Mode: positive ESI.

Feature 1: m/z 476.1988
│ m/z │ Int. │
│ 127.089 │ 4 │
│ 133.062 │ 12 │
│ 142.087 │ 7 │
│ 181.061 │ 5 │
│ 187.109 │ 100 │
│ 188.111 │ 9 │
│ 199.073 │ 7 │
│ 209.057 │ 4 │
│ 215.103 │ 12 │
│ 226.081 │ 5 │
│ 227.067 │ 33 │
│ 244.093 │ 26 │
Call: Composition C18H30N5O10+; not identified further. Retention 1.7 min.

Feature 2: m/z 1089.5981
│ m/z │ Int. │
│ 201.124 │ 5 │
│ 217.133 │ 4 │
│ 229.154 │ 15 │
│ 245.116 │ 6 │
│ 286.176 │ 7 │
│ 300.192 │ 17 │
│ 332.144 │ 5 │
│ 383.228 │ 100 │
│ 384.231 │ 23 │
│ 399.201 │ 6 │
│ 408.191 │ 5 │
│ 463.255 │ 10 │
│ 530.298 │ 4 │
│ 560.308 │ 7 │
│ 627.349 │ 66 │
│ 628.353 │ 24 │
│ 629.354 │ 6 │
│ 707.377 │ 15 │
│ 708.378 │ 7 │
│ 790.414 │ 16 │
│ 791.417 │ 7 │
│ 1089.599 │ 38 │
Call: [M+H]+ of C55H80N10O13; a weak lead is CCC(C)C(NC(=O)C1CCCN1C(=O)CNC(=O)C1CCCN1C(=O)C(Cc1ccccc1)NC(=O)C1CCCN1C(=O)C(Cc1ccc(O)cc1)NC(=O)C(NC(=O)C(CC(C)C)NC(=O)C(N)CO)C(C)C)C(=O)O or something close to it. Confidence 0.50. Retention 5.3 min.
Annotated peaks: 201.124 C9H17N2O3+ | 217.133 C13H17N2O+ | 229.154 C11H21N2O3+ | 245.116 C15H17O3+ | 1089.599 C55H81N10O13+ (precursor)
Candidates for C55H80N10O13 [M+H]+, with the chance of each: CCC(C)C(NC(=O)C1CCCN1C(=O)CNC(=O)C1CCCN1C(=O)C(Cc1ccccc1)NC(=O)C1CCCN1C(=O)C(Cc1ccc(O)cc1)NC(=O)C(NC(=O)C(CC(C)C)NC(=O)C(N)CO)C(C)C)C(=O)O: 0.50 | not listed: 0.50

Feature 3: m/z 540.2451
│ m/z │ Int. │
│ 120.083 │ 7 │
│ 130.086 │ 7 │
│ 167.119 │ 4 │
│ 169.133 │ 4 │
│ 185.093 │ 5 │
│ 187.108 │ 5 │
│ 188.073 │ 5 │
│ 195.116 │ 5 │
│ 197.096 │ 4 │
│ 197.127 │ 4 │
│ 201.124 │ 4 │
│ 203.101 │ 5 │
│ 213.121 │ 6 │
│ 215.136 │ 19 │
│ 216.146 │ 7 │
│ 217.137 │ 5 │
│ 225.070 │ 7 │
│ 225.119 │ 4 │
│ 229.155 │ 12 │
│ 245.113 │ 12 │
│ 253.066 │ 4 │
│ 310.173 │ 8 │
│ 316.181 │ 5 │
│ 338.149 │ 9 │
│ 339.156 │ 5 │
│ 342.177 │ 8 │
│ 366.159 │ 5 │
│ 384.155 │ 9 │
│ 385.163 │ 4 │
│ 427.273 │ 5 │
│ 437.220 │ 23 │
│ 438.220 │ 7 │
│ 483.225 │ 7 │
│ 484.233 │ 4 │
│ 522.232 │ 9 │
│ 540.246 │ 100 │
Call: Candidate ion formulas, none certain: C30H33F3N3O3+ (score 0.24, explains 92%). Losses from the precursor: H2O to 522.232. Small ions: 169.133 C9H17N2O+. Retention 5.6 min.

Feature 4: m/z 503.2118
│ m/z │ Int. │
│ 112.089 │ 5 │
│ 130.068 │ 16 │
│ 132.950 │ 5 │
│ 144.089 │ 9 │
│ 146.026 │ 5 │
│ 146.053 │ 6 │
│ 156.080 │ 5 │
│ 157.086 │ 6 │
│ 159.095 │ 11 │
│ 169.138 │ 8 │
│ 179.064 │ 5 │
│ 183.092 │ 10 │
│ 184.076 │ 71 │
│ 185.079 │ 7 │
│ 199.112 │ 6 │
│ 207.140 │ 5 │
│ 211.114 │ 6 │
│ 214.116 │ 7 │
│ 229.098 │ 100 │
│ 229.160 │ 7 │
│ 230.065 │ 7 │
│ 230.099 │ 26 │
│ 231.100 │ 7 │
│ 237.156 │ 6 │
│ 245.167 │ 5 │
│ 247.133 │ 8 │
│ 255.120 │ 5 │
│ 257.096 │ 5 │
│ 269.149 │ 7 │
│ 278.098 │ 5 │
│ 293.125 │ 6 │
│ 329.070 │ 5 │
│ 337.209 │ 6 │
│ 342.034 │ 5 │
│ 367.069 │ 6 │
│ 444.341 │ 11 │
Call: Small ions: 157.086 C8H13O3+, 156.080 C11H10N+. Retention 6.5 min.

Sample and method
Species: Staphylococcus aureus
Instrument: maXis
Preparation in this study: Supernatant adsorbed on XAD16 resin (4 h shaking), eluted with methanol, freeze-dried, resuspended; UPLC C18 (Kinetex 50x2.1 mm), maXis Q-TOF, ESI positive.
Sample metadata: material: culture supernatant XAD16 extract; method: C18 reversed phase, ESI positive, maXis Q-TOF; treatment: monoculture; strain: JE2; medium: BHI liquid medium; setting: anaerobic culture
Data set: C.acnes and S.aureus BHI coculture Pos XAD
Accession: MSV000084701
